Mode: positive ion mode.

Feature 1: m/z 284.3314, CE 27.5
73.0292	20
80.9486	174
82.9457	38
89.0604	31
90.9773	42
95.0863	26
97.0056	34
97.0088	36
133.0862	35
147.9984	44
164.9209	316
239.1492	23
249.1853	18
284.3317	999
By mass alone: 73.0292 C3H5O2+. Formula: undetermined. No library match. The spectrum may be mixed. RT 167 s.

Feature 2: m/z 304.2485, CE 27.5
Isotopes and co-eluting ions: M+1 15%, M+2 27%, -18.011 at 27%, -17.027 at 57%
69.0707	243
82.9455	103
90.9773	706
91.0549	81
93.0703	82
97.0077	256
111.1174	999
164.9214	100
[M+NH4]+ of C16H30O4, probably 2,2,4-Trimethyl-1,3-pentadienol diisobutyrate, CC(C)C(=O)OCC(C)(C)C(OC(=O)C(C)C)C(C)C. RT 167 s.
Annotated peaks: 111.1174 = C8H15+ (loss of C8H19NO4) | 93.0703 = C7H9+ | 91.0549 = C7H7+ | 69.0707 = C5H9+
Structure candidates for C16H30O4 [M+NH4]+, most likely first: 2,2,4-Trimethyl-1,3-pentadienol diisobutyrate, CC(C)C(=O)OCC(C)(C)C(OC(=O)C(C)C)C(C)C, p=0.83 | (3-butanoyloxy-2,2,4-trimethylpentyl) butanoate, CCCC(=O)OCC(C)(C)C(OC(=O)CCC)C(C)C, p=0.04 | not listed, p=0.13

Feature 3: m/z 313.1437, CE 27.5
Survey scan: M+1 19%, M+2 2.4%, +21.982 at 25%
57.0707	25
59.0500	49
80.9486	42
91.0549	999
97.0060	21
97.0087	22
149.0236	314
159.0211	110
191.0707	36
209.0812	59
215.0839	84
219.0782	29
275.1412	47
[M+H]+ of C19H20O4; probably Benzyl butyl phthalate, CCCCOC(=O)c1ccccc1C(=O)OCc1ccccc1 or a near isomer. RT 168 s.
Annotated peaks: 209.0812 = C11H13O4+ (loss of C8H8) | 149.0236 = C8H5O3+ (loss of C11H16O) | 91.0549 = C7H7+ | 59.0500 = C3H7O+
Structure candidates for C19H20O4 [M+H]+, most likely first: Benzyl butyl phthalate, CCCCOC(=O)c1ccccc1C(=O)OCc1ccccc1, p=0.83 | not listed, p=0.17

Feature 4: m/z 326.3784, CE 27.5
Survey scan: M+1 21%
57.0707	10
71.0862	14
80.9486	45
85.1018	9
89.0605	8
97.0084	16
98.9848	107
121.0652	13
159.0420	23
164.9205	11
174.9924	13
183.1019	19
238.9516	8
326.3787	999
Best ion formula, uncertain: C22H48N+. This spectrum alone may not be enough to confirm it. RT 168 s.

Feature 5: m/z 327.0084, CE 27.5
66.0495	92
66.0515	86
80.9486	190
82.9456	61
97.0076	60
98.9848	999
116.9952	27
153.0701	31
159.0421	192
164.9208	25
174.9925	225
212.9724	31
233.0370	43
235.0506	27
Best ion formula, uncertain: C9H19Cl3O4P+. The spectrum may be mixed. RT 169 s.

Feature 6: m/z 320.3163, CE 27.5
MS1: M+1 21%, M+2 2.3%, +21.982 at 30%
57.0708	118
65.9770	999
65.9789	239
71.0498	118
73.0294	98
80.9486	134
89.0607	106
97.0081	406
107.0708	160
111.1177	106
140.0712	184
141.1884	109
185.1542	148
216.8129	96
Best ion formula, uncertain: C18H42NO3+. A better scan would help confirm this. Some main peaks are unassigned, so the spectrum may be mixed. RT 169 s.

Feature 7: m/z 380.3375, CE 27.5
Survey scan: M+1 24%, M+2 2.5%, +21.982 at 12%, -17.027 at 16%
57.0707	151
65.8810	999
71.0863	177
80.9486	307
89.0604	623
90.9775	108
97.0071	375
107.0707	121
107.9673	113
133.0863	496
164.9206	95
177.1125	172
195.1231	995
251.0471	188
Composition C20H46NO5+; not identified further. RT 169 s.
Annotated peaks: 195.1231 = C8H19O5+ (loss of C12H27N) | 107.0707 = C4H11O3+ | 71.0863 = C5H11+ | 57.0707 = C4H9+

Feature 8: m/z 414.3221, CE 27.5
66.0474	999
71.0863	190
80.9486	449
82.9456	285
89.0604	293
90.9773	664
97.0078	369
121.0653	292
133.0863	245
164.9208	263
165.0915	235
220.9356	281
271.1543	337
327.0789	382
Best ion formula, uncertain: C23H44NO5+. Some main peaks are unassigned, so the spectrum may be mixed. The spectrum may be mixed. RT 169 s.

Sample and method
Organism: Homo sapiens
Instrument: Thermo Q Exactive Orbitrap
Sample: material: Adipocyte spheroids; extract: hexane phase; time: day 6; method: hexane phase; reversed phase C18; positive mode; treatment: adipogenic differentiation cocktail; strain: TERT-hWA
Project: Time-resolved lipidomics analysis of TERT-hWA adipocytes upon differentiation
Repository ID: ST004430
